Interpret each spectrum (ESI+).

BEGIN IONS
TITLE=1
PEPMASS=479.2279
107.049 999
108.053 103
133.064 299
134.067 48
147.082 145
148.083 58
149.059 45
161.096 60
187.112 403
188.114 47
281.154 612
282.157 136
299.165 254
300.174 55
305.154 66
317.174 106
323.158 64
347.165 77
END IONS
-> [M+H]+ of C25H34O9; a weak lead is OCC1OC(OC(CCc2ccc(O)cc2)CC(O)CCc2ccc(O)cc2)C(O)C(O)C1O or something close to it. Class: Diarylheptanoids. tR 181 s.
Assigned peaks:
- 107.049 C7H7O+
- 133.064 C9H9O+
- 149.059 C9H9O2+
- 161.096 C11H13O+
- 187.112 C13H15O+
- 281.154 C19H21O2+
- 299.165 C19H23O3+
- 317.174 C19H25O4+
- 347.165 C23H23O3+
Candidates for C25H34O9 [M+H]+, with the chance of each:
- OCC1OC(OC(CCc2ccc(O)cc2)CC(O)CCc2ccc(O)cc2)C(O)C(O)C1O, p=0.32
- OCC1OC(OC(CCc2ccc(O)cc2)C(O)CCCc2ccc(O)cc2)C(O)C(O)C1O, p=0.04
- none of these, p=0.64

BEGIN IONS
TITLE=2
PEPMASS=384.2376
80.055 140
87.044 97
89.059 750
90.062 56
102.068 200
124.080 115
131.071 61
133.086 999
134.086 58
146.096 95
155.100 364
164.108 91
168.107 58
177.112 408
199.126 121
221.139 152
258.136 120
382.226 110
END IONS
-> Ion formula probably C20H34NO6+. This scan alone may not settle the call. tR 182 s.
Assigned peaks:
- 87.044 C4H7O2+
- 89.059 C4H9O2+
- 131.071 C6H11O3+
- 133.086 C6H13O3+
- 146.096 C10H12N+
- 164.108 C10H14NO+
- 177.112 C8H17O4+
- 221.139 C10H21O5+

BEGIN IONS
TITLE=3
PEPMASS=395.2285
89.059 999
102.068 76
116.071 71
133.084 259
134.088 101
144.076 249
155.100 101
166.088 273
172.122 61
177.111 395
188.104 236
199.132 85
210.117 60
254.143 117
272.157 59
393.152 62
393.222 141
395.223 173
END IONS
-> Fragments with one fitting formula: 144.076 C5H10N3O2+, 116.071 C5H10NO2+, 89.059 C4H9O2+. Formula: undetermined. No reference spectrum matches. tR 183 s.

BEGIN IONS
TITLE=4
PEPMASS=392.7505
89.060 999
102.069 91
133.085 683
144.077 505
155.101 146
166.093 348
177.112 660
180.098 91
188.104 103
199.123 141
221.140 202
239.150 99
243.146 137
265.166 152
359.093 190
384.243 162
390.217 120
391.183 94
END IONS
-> Fragments with one fitting formula: 144.077 C5H10N3O2+, 89.060 C4H9O2+. Formula: undetermined. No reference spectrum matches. tR 183 s.

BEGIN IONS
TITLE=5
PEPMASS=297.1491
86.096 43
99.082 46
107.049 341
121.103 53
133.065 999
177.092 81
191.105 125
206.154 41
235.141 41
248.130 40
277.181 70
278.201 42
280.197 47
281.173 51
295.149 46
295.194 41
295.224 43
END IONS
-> Ion C19H21O3+, likely [M+H]+ of C19H20O3; structure open. tR 184 s.
Assigned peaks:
- 107.049 C7H7O+
- 133.065 C9H9O+
- 177.092 C11H13O2+

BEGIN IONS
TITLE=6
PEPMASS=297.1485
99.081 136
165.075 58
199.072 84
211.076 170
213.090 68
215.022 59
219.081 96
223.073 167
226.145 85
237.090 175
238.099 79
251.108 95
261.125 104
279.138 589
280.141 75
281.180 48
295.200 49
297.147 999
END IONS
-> Ion C19H21O3+, likely [M+H]+ of C19H20O3; structure open. tR 189 s.
Assigned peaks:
- 99.081 C6H11O+
- 211.076 C14H11O2+ (loss of C5H10O)
- 219.081 C16H11O+ (loss of C3H10O2)
- 238.099 C16H14O2+•
- 251.108 C17H15O2+ (loss of C2H6O)
- 279.138 C19H19O2+ (loss of H2O)
- 297.147 C19H21O3+ precursor

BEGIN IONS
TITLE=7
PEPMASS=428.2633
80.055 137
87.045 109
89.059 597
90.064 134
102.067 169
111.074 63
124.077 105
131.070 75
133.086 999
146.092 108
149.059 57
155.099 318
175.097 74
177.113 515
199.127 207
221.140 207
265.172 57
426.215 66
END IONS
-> Ion formula probably C22H38NO7+. This scan alone may not settle the call. tR 189 s.
Assigned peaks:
- 89.059 C4H9O2+
- 124.077 C7H10NO+
- 131.070 C6H11O3+
- 133.086 C6H13O3+
- 149.059 C9H9O2+
- 175.097 C8H15O4+
- 177.113 C8H17O4+

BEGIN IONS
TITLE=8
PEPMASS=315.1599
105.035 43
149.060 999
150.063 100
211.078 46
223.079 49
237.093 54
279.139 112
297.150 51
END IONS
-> Ion C19H23O4+, likely [M+H]+ of C19H22O4; structure open. This scan alone may not settle the call. tR 189 s.
Assigned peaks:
- 149.060 C9H9O2+
- 279.139 C19H19O2+ (loss of 2 H2O)
- 297.150 C19H21O3+ (loss of H2O)
Candidates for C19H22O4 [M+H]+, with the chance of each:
- Oc1ccc2cc1-c1cc(ccc1O)CCC(O)CC(O)CC2, p=0.25
- none of these, p=0.75

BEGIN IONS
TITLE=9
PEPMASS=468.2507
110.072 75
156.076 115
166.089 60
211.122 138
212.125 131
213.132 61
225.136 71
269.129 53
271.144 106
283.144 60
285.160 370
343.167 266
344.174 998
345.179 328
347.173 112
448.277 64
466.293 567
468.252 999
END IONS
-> Ion formula probably C26H34N3O5+. This spectrum alone may not be enough to confirm it. tR 191 s.
Assigned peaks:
- 110.072 C5H8N3+
- 156.076 C6H10N3O2+
- 211.122 C14H15N2+
- 212.125 C6H18N3O5+
- 269.129 C16H17N2O2+
- 271.144 C16H19N2O2+
- 283.144 C17H19N2O2+
- 285.160 C17H21N2O2+
- 343.167 C19H23N2O4+
- 344.174 C19H24N2O4+•
- 347.173 C19H25NO5+•
- 468.252 C26H34N3O5+ precursor

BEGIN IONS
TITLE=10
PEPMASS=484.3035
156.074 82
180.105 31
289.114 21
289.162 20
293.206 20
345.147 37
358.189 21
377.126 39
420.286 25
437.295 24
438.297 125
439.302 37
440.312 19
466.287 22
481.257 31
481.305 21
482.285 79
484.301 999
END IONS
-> Neutral losses: CH2O2 to 438.297, CH2O2 + H2O to 420.286. Formula: undetermined. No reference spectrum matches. tR 191 s.

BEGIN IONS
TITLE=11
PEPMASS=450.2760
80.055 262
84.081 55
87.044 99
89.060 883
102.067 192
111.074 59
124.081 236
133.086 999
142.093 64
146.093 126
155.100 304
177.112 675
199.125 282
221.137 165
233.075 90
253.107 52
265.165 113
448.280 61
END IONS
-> Fragments with one fitting formula: 133.086 C6H13O3+, 89.060 C4H9O2+, 87.044 C4H7O2+, 84.081 C5H10N+. Formula: undetermined. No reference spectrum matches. tR 192 s.

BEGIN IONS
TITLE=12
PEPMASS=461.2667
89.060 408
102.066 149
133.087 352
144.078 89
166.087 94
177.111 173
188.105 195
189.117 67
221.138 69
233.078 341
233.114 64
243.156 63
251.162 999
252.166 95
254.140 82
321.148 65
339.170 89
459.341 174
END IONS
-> Ion formula probably C25H37N2O6+. This scan alone may not settle the call. tR 193 s.

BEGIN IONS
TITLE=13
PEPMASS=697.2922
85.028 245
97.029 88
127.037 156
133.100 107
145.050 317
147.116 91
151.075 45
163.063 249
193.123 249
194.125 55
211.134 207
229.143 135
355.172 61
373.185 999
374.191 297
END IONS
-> Ion formula probably C30H49O18+. tR 193 s.
Assigned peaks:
- 85.028 C4H5O2+
- 97.029 C5H5O2+
- 145.050 C6H9O4+
- 151.075 C9H11O2+
- 193.123 C12H17O2+
- 373.185 C18H29O8+

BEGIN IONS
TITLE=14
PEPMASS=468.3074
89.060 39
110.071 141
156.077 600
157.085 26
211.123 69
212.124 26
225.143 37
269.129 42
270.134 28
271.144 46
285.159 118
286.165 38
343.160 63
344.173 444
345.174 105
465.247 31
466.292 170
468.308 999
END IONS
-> Ion formula probably C24H42N3O6+. tR 193 s.

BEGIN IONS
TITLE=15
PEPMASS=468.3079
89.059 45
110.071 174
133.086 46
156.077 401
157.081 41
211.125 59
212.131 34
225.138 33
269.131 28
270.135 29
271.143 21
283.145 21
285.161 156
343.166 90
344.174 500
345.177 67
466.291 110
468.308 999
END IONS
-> Ion formula probably C24H42N3O6+. This scan alone may not settle the call. tR 194 s.

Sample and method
Species: Homo sapiens
Mass spectrometer: maXis
Material: feces
Dataset: Danone fermentation study
Accession: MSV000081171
